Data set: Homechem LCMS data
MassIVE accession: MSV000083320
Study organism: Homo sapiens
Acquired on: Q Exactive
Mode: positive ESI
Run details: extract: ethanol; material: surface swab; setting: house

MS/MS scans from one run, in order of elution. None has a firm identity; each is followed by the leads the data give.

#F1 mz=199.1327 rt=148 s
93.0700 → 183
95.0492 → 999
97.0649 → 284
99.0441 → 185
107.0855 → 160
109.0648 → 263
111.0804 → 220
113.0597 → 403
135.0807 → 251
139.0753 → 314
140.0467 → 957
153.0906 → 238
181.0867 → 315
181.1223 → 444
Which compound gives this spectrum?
C11H19O3+; most likely C11H18O3 as [M+H]+. No structure assigned. Confidence 0.83.
Fragment ions: 181.1223 = C11H17O2+ (H2O lost); 153.0906 = C9H13O2+ (C2H6O lost); 139.0753 = C8H11O2+ (C3H8O lost); 113.0597 = C6H9O2+ (C5H10O lost); 111.0804 = C7H11O+ (C4H8O2 lost); 109.0648 = C7H9O+ (C4H10O2 lost); 107.0855 = C8H11+ (C3H8O3 lost); 99.0441 = C5H7O2+ (C6H12O lost); 97.0649 = C6H9O+ (C5H10O2 lost); 95.0492 = C6H7O+ (C5H12O2 lost); 93.0700 = C7H9+ (C4H10O3 lost)

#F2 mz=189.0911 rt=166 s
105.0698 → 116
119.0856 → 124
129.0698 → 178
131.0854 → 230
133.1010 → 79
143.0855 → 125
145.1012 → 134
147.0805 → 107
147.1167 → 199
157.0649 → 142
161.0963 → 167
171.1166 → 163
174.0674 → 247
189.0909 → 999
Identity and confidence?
The ion is C12H13O2+. A better scan would help confirm this. Confidence 0.98.
Fragment ions: 189.0909 = C12H13O2+ (precursor); 174.0674 = C11H10O2+•; 161.0963 = C11H13O+ (CO lost); 157.0649 = C11H9O+ (CH4O lost); 147.0805 = C10H11O+ (C2H2O lost); 145.1012 = C11H13+ (CO2 lost); 143.0855 = C11H11+ (CH2O2 lost); 133.1010 = C10H13+ (C2O2 lost); 131.0854 = C10H11+ (C2H2O2 lost); 129.0698 = C10H9+ (C2H4O2 lost); 119.0856 = C9H11+ (C3H2O2 lost); 105.0698 = C8H9+ (C4H4O2 lost)

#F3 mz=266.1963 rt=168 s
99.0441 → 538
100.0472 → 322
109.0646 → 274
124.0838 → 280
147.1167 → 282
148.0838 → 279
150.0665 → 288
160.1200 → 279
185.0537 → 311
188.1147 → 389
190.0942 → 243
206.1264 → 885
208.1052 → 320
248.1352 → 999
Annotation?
Formula: undetermined. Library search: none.

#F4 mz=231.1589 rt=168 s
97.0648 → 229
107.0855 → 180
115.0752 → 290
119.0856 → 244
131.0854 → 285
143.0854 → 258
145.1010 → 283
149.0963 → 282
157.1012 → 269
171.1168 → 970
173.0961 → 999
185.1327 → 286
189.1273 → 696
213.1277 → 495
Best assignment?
Tentative composition C12H23O4+. Another ion of the same compound would help confirm this.

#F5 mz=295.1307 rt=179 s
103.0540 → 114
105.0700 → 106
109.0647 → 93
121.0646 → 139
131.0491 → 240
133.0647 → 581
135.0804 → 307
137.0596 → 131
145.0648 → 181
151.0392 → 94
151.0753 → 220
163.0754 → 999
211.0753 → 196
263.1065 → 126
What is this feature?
By mass alone: 121.0646 C8H9O+, 109.0647 C7H9O+, 105.0700 C8H9+, 103.0540 C8H7+. Tentative formulas, best first: C12H24O6P+ (87% of fragment height). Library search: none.

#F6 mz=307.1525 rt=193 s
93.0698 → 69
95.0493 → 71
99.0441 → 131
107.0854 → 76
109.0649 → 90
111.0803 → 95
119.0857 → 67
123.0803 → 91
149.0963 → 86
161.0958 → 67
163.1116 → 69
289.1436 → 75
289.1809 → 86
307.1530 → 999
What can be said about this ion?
C15H24NaO5+; most likely C15H24O5 as [M+Na]+. No structure assigned. Confidence 0.85.
Fragment ions: 307.1530 = C15H24NaO5+ (precursor); 163.1116 = C11H15O+ (C4H9NaO4 lost); 161.0958 = C11H13O+ (C4H11NaO4 lost); 149.0963 = C10H13O+ (C5H11NaO4 lost); 119.0857 = C9H11+ (C6H13NaO5 lost); 111.0803 = C7H11O+ (C8H13NaO4 lost); 109.0649 = C7H9O+ (C8H15NaO4 lost); 107.0854 = C8H11+; 99.0441 = C5H7O2+; 95.0493 = C6H7O+; 93.0698 = C7H9+

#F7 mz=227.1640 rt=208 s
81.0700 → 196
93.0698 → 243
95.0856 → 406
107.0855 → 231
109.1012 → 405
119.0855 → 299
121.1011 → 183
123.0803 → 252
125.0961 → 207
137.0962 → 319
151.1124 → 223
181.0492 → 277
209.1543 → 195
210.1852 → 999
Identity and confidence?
C13H23O3+; most likely C13H22O3 as [M+H]+. No structure assigned. Confidence 0.98.
Fragment ions: 209.1543 = C13H21O2+ (H2O lost); 151.1124 = C10H15O+ (C3H8O2 lost); 137.0962 = C9H13O+ (C4H10O2 lost); 119.0855 = C9H11+ (C4H12O3 lost); 109.1012 = C8H13+ (C5H10O3 lost); 107.0855 = C8H11+ (C5H12O3 lost); 95.0856 = C7H11+ (C6H12O3 lost); 93.0698 = C7H9+ (C6H14O3 lost); 81.0700 = C6H9+ (C7H14O3 lost)

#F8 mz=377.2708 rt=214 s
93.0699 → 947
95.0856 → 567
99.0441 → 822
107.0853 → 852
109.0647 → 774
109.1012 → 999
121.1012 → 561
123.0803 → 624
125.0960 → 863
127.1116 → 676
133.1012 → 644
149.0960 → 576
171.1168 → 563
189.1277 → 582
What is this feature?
Tentative formulas, best first: C20H41O4S+ (100% of fragment height). If right, neutral C20H40O4S, [M+H]+. Under C20H41O4S+: assigned ions: 189.1277 C13H17O+, 171.1168 C13H15+, 149.0960 C10H13O+, 133.1012 C10H13+, 127.1116 C8H15O+, 109.1012 C8H13+, 109.0647 C7H9O+, 107.0853 C8H11+, 99.0441 C5H7O2+, 95.0856 C7H11+, 93.0699 C7H9+. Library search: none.

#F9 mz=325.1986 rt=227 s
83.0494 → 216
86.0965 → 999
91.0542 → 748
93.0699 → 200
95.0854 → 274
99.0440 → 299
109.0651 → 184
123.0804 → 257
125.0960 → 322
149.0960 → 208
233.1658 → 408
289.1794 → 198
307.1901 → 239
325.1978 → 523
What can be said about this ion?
By mass alone: 109.0651 C7H9O+, 99.0440 C5H7O2+, 95.0854 C7H11+, 93.0699 C7H9+, 91.0542 C7H7+, 86.0965 C5H12N+, 83.0494 C5H7O+. Often a marker: 91.0542 (benzyl or tropylium), 86.0965 (leucine or isoleucine immonium); isomers are possible. Formula: undetermined. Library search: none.

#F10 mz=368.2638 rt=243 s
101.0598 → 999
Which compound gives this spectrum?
C17H38NO7+; most likely C17H34O7 as [M+NH4]+. No structure assigned. A better scan would help confirm this. Confidence 0.88.
Fragment ions: 101.0598 = C5H9O2+
Possible structures for C17H34O7 [M+NH4]+ (probability): CC(=O)OCC(C)OCC(C)OCC(C)OCC(C)OCC(C)O (in silico) 0.06; CC(=O)OCCCOCCCOCCCOCCCOCCCO (in silico) 0.04; CC(=O)OC(C)COC(C)COC(C)COC(C)COC(C)CO (in silico) 0.03; none of these 0.87

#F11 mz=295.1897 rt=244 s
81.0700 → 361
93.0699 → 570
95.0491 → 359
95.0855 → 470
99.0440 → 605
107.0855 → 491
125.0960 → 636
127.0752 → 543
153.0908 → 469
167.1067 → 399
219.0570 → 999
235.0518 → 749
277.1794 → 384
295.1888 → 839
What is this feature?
C17H27O4+; most likely C17H26O4 as [M+H]+. No structure assigned. Confidence 0.87.
Fragment ions: 295.1888 = C17H27O4+ (precursor); 277.1794 = C17H25O3+ (H2O lost); 167.1067 = C10H15O2+ (C7H12O2 lost); 153.0908 = C9H13O2+ (C8H14O2 lost); 127.0752 = C7H11O2+ (C10H16O2 lost); 107.0855 = C8H11+ (C9H16O4 lost); 99.0440 = C5H7O2+ (C12H20O2 lost); 95.0855 = C7H11+; 95.0491 = C6H7O+; 93.0699 = C7H9+; 81.0700 = C6H9+

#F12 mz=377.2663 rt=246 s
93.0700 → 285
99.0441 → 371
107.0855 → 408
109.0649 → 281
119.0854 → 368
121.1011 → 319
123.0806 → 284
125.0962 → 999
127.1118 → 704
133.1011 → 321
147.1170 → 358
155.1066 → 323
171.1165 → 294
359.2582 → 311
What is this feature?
By mass alone: 171.1165 C13H15+, 155.1066 C9H15O2+, 147.1170 C11H15+, 133.1011 C10H13+, 127.1118 C8H15O+, 119.0854 C9H11+, 109.0649 C7H9O+, 107.0855 C8H11+, 99.0441 C5H7O2+, 93.0700 C7H9+. Tentative formulas, best first: C21H38NaO4+ (95% of fragment height); C18H37N2O6+ (95% of fragment height). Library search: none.

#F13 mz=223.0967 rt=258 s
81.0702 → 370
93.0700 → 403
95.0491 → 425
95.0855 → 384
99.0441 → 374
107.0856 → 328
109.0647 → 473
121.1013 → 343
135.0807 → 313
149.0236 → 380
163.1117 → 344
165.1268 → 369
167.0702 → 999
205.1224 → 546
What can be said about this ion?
C12H15O4+; most likely C12H14O4 as [M+H]+. No structure assigned. Confidence 0.81.
Fragment ions: 167.0702 = C9H11O3+ (C3H4O lost); 149.0236 = C8H5O3+ (C4H10O lost); 109.0647 = C7H9O+ (C5H6O3 lost); 107.0856 = C8H11+ (C4H4O4 lost); 99.0441 = C5H7O2+ (C7H8O2 lost); 95.0855 = C7H11+ (C5H4O4 lost); 95.0491 = C6H7O+ (C6H8O3 lost); 93.0700 = C7H9+ (C5H6O4 lost); 81.0702 = C6H9+ (C6H6O4 lost)

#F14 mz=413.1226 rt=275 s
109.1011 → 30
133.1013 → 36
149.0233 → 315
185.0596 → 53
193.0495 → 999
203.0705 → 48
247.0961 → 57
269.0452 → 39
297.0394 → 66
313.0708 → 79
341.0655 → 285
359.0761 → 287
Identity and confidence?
C22H21O8+; most likely C22H20O8 as [M+H]+. No structure assigned. Confidence 0.79.
Fragment ions: 359.0761 = C18H15O8+ (C4H6 lost); 341.0655 = C18H13O7+ (C4H8O lost); 313.0708 = C17H13O6+ (C5H8O2 lost); 297.0394 = C16H9O6+ (C6H12O2 lost); 247.0961 = C14H15O4+ (C8H6O4 lost); 203.0705 = C12H11O3+; 193.0495 = C10H9O4+; 185.0596 = C12H9O2+; 149.0233 = C8H5O3+
Possible structures for C22H20O8 [M+H]+ (probability): O=C1OCCCCOC(=O)c2ccc(cc2)C(=O)OCCOC(=O)c2ccc1cc2 (in silico) 0.12; none of these 0.88

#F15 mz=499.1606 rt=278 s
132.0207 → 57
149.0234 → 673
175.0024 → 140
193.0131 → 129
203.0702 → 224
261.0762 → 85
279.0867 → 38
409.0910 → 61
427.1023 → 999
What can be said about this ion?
Tentative formulas, best first: C26H27O10+ (100% of fragment height). Under C26H27O10+: fragment formulas: 427.1023 C22H19O9+, 409.0910 C22H17O8+, 261.0762 C14H13O5+, 203.0702 C12H11O3+, 193.0131 C9H5O5+, 149.0234 C8H5O3+. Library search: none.
